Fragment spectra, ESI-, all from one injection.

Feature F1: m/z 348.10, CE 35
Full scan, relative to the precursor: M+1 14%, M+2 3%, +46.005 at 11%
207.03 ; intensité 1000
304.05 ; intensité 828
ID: Tentatively Ampicillin, CC1(C)SC2C(NC(=O)C(N)c3ccccc3)C(=O)N2C1C(=O)O or a related isomer (C16H19N3O4S, [M-H]-). A better scan would help confirm this. Retention time: 1928 s.
Ranked candidates for C16H19N3O4S [M-H]-: Ampicillin, CC1(C)SC2C(NC(=O)C(N)c3ccccc3)C(=O)N2C1C(=O)O, p=0.68; Penicillin T, CC1(C)SC2C(NC(=O)Cc3ccc(N)cc3)C(=O)N2C1C(=O)O, p=0.03; none of these, p=0.29

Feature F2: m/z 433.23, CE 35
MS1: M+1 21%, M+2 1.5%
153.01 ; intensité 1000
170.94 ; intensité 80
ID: Best ion formula, uncertain: C21H38O7P-. A better scan would help confirm this. Retention time: 1931 s.

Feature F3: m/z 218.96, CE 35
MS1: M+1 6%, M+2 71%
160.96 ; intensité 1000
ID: Best ion formula, uncertain: C8H5Cl2O3-. Retention time: 1931 s.

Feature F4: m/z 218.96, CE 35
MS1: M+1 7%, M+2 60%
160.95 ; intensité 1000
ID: Ion formula C8H5Cl2O3-; adduct and structure open. A better scan would help confirm this. Retention time: 1932 s.

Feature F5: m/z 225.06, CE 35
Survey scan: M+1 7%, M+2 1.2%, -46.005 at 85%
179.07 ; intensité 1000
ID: Best ion formula, uncertain: C7H13O8-. Retention time: 1933 s.

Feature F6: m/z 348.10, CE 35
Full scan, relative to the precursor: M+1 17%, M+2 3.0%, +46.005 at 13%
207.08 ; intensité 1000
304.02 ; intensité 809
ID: Tentatively Ampicillin, CC1(C)SC2C(NC(=O)C(N)c3ccccc3)C(=O)N2C1C(=O)O or a related isomer (C16H19N3O4S, [M-H]-). A better scan would help confirm this. Retention time: 1930 s.
Ranked candidates for C16H19N3O4S [M-H]-: Ampicillin, CC1(C)SC2C(NC(=O)C(N)c3ccccc3)C(=O)N2C1C(=O)O, p=0.54; Penicillin T, CC1(C)SC2C(NC(=O)Cc3ccc(N)cc3)C(=O)N2C1C(=O)O, p=0.03; none of these, p=0.43

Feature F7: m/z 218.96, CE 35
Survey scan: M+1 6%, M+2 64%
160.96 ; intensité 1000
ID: Ion formula C8H5Cl2O3-; adduct and structure open. Retention time: 1929 s.

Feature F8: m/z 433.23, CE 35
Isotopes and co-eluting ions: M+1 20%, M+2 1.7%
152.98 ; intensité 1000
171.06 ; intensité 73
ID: Best ion formula, uncertain: C21H38O7P-. A better scan would help confirm this. Retention time: 1933 s.

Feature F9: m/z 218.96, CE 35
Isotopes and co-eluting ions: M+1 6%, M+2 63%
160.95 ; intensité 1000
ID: Ion formula C8H5Cl2O3-; adduct and structure open. A better scan would help confirm this. Retention time: 1934 s.

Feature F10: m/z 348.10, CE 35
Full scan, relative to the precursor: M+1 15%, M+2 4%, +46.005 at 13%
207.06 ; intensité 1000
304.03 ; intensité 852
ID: Tentatively Ampicillin, CC1(C)SC2C(NC(=O)C(N)c3ccccc3)C(=O)N2C1C(=O)O or a related isomer (C16H19N3O4S, [M-H]-). A better scan would help confirm this. Retention time: 1934 s.
Ranked candidates for C16H19N3O4S [M-H]-: Ampicillin, CC1(C)SC2C(NC(=O)C(N)c3ccccc3)C(=O)N2C1C(=O)O, p=0.68; Penicillin T, CC1(C)SC2C(NC(=O)Cc3ccc(N)cc3)C(=O)N2C1C(=O)O, p=0.03; none of these, p=0.29

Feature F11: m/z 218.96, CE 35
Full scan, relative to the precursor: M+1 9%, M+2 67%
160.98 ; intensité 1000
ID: Best ion formula, uncertain: C8H5Cl2O3-. Retention time: 1936 s.

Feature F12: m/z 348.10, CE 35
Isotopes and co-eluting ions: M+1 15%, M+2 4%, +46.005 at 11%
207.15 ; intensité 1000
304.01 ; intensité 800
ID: Best ion formula, uncertain: C16H18N3O4S-. A better scan would help confirm this. Retention time: 1935 s.

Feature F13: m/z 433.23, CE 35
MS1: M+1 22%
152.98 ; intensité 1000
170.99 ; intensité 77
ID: Best ion formula, uncertain: C21H38O7P-. A better scan would help confirm this. Retention time: 1930 s.

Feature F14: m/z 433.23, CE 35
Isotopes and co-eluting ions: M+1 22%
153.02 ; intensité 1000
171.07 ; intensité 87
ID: A weak lead: LPA 18:2, C21H39O7P, [M-H]-. A better scan would help confirm this. Retention time: 1935 s.

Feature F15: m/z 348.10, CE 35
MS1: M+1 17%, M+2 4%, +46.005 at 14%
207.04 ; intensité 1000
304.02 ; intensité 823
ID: Tentatively Ampicillin, CC1(C)SC2C(NC(=O)C(N)c3ccccc3)C(=O)N2C1C(=O)O or a related isomer (C16H19N3O4S, [M-H]-). A better scan would help confirm this. Retention time: 1932 s.
Ranked candidates for C16H19N3O4S [M-H]-: Ampicillin, CC1(C)SC2C(NC(=O)C(N)c3ccccc3)C(=O)N2C1C(=O)O, p=0.68; Penicillin T, CC1(C)SC2C(NC(=O)Cc3ccc(N)cc3)C(=O)N2C1C(=O)O, p=0.03; none of these, p=0.29

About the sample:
Listed for the study as a whole: Jatropha curcas, blank sample
Mass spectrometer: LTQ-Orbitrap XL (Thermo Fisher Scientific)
This injection: isolate: KDRI2022_SE15_JC0004; dev stage: stage 4; organism: Jatropha curcas; tissue: fruit
Title: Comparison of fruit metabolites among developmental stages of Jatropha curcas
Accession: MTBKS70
